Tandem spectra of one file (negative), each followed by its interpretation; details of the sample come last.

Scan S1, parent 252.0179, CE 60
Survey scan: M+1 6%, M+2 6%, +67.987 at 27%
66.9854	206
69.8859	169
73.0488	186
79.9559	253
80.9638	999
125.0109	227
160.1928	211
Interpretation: Likely inorganic or metal-containing ion. tR 98 s.

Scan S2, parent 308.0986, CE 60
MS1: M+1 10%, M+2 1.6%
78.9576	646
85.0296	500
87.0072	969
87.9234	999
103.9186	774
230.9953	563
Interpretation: The ion is C11H18NO9-. A better scan would help confirm this. Some main peaks are unassigned, so the spectrum may be mixed. tR 98 s.

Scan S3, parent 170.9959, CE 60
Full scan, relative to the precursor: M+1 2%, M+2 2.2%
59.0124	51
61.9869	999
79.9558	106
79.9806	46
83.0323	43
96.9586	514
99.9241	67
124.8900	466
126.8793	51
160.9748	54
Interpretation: Likely inorganic or metal-containing ion. tR 99 s.

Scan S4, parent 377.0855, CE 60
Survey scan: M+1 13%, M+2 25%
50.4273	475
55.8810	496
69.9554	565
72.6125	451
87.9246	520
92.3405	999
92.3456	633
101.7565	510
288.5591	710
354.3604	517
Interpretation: Tentative composition C12H22ClO11-. Another ion of the same compound would help confirm this. Some main peaks are unassigned, so the spectrum may be mixed. tR 101 s.

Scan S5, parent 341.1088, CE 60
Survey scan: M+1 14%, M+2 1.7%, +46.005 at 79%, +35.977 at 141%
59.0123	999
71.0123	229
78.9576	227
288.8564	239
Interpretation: Ion C12H21O11-, likely [M-H]- of C12H22O11; structure open. Some main peaks are unassigned, so the spectrum may be mixed. tR 101 s.

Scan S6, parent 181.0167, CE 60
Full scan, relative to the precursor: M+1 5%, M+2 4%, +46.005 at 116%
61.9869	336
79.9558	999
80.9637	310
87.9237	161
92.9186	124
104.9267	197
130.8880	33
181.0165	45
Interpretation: Likely inorganic or metal-containing ion. tR 103 s.

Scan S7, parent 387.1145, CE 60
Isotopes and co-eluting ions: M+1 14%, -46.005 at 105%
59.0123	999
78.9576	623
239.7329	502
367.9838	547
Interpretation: Tentative composition C13H23O13-. Some main peaks are unassigned, so the spectrum may be mixed. tR 103 s.

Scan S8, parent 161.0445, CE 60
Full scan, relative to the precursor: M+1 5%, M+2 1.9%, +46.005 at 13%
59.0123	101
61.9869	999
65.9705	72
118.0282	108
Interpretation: Likely inorganic or metal-containing ion. A better scan would help confirm this. tR 103 s.

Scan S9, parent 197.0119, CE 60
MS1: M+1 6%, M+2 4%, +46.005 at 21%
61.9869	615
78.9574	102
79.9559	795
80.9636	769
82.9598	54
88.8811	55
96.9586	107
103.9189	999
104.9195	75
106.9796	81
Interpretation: Likely inorganic or metal-containing ion. tR 105 s.

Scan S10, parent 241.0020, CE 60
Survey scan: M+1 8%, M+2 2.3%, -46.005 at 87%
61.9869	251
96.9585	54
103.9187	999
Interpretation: Likely inorganic or metal-containing ion. tR 105 s.

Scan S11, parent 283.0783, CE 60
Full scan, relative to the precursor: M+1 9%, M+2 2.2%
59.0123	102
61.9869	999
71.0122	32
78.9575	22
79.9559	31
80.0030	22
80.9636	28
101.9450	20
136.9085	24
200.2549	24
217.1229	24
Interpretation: Likely inorganic or metal-containing ion. tR 107 s.

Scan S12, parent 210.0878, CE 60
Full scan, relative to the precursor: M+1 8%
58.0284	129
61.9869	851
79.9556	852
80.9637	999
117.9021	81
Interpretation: Likely inorganic or metal-containing ion. tR 107 s.

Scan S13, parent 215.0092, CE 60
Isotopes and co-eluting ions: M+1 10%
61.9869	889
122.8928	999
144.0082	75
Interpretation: Likely inorganic or metal-containing ion. tR 107 s.

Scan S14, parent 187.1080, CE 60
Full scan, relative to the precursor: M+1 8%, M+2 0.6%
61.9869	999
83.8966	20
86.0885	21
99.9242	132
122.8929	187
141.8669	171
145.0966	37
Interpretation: Likely inorganic or metal-containing ion. tR 109 s.

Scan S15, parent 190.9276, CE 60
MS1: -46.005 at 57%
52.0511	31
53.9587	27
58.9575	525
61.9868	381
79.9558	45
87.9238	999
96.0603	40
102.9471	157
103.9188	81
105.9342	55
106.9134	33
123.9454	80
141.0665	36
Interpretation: Likely inorganic or metal-containing ion. tR 109 s.

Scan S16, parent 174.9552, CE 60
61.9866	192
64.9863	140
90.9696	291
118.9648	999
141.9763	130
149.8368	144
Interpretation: Likely inorganic or metal-containing ion. A better scan would help confirm this. tR 111 s.

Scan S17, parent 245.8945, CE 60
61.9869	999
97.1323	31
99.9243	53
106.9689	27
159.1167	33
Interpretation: Likely inorganic or metal-containing ion. tR 111 s.

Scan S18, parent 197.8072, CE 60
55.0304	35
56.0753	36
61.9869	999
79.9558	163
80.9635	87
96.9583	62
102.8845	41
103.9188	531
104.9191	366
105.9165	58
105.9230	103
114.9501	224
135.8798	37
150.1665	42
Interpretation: Likely inorganic or metal-containing ion. tR 112 s.

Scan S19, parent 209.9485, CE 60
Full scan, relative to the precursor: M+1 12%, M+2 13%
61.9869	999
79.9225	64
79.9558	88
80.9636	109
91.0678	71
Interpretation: Likely inorganic or metal-containing ion. tR 114 s.

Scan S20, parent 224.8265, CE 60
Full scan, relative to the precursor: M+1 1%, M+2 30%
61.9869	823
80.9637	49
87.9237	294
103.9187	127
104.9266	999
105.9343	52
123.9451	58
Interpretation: Likely inorganic or metal-containing ion. tR 114 s.

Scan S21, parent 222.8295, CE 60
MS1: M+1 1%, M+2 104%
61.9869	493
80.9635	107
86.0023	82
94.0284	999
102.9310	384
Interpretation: Likely inorganic or metal-containing ion. A better scan would help confirm this. tR 114 s.

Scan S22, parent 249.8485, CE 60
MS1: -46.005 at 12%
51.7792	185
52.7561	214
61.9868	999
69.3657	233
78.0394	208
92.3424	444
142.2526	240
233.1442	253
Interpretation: Likely inorganic or metal-containing ion. A better scan would help confirm this. tR 116 s.

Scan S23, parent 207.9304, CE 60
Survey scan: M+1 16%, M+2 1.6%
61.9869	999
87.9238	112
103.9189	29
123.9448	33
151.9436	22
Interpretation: Likely inorganic or metal-containing ion. tR 120 s.

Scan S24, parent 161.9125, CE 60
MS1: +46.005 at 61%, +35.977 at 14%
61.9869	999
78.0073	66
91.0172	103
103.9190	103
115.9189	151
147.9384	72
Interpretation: Likely inorganic or metal-containing ion. tR 120 s.

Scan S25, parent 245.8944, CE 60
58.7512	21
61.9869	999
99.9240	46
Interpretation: Likely inorganic or metal-containing ion. A better scan would help confirm this. tR 124 s.

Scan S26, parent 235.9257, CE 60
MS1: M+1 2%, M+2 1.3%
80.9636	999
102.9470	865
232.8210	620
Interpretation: Likely inorganic or metal-containing ion. A better scan would help confirm this. tR 124 s.

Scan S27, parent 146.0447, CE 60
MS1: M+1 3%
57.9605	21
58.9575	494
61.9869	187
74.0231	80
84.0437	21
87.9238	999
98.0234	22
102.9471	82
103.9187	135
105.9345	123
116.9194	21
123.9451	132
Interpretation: Likely inorganic or metal-containing ion. tR 126 s.

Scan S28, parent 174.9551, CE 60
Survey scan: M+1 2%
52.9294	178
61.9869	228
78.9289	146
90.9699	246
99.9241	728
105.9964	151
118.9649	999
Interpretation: Likely inorganic or metal-containing ion. tR 136 s.

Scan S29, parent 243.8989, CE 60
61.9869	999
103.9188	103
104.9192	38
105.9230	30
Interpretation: Likely inorganic or metal-containing ion. tR 136 s.

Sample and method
Organism: Rattus norvegicus
Acquired on: Thermo Q Exactive Orbitrap
Time: 2 weeks
Material: feces
Health: CCl4-induced liver fibrosis
Dose: 100 mg/kg body weight
Run details: concentration: 100 mg/kg (body weight)
Dataset: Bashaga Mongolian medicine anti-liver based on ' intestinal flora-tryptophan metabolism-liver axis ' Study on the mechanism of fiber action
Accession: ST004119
